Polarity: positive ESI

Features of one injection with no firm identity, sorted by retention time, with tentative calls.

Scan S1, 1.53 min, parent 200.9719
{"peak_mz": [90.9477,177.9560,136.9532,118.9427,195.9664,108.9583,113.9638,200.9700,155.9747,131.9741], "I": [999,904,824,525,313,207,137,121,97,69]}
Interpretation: Likely inorganic or metal-containing ion.

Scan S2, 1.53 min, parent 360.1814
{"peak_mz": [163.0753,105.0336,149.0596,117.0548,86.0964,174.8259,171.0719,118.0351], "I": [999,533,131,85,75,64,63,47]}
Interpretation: Ion formula probably C20H26NO5+.
Peak assignments: 105.0336 C7H5O+; 117.0548 C5H9O3+; 149.0596 C9H9O2+; 163.0753 C10H11O2+
Ranked candidates for C20H22O5 [M+NH4]+: 0.29 Di(propylene glycol) dibenzoate, CC(COCC(C)OC(=O)c1ccccc1)OC(=O)c1ccccc1; 0.19 2-(2-benzoyloxypropoxy)propyl benzoate, CC(COC(=O)c1ccccc1)OCC(C)OC(=O)c1ccccc1; 0.06 2-(1-benzoyloxypropan-2-yloxy)propyl benzoate, CC(COC(=O)c1ccccc1)OC(C)COC(=O)c1ccccc1; 0.04 3-(3-benzoyloxypropoxy)propyl benzoate, O=C(OCCCOCCCOC(=O)c1ccccc1)c1ccccc1; 0.42 other

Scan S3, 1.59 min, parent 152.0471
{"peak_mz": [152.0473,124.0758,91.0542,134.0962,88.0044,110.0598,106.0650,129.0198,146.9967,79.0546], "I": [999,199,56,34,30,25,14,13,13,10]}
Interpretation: Small ions: 91.0542 C7H7+, 79.0546 C6H7+. No confident formula. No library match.

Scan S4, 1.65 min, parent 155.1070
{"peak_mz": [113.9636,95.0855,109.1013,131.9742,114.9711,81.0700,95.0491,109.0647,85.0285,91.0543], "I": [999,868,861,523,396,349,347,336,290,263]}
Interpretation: C9H15O2+; most likely C9H14O2 as [M+H]+. No structure assigned.
Peak assignments: 81.0700 C6H9+ (loss of C3H6O2); 85.0285 C4H5O2+ (loss of C5H10); 91.0543 C7H7+ (loss of C2H8O2); 95.0491 C6H7O+ (loss of C3H8O); 95.0855 C7H11+ (loss of C2H4O2); 109.0647 C7H9O+ (loss of C2H6O); 109.1013 C8H13+ (loss of CH2O2)
Ranked candidates for C9H14O2 [M+H]+: 0.06 4-Oxo-2-nonenal, CCCCCC(=O)C=CC=O; 0.06 5-pentyl-3H-furan-2-one, CCCCCC1=CCC(=O)O1; 0.03 2-propan-2-ylcyclohexane-1,4-dione, CC(C)C1CC(=O)CCC1=O; 0.85 other

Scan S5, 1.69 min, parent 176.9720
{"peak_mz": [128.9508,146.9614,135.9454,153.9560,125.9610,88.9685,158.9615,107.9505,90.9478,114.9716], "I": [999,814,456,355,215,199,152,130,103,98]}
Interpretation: Likely inorganic or metal-containing ion.

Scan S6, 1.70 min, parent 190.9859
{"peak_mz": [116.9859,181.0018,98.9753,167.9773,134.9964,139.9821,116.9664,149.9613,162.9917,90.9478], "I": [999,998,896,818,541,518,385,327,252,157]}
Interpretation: Likely inorganic or metal-containing ion.

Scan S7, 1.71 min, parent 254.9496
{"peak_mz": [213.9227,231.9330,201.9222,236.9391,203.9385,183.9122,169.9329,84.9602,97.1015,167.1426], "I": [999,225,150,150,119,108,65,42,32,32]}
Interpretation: Likely inorganic or metal-containing ion.

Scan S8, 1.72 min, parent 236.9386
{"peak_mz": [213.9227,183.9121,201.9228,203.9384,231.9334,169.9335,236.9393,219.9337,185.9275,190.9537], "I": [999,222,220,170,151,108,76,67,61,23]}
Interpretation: Likely inorganic or metal-containing ion.
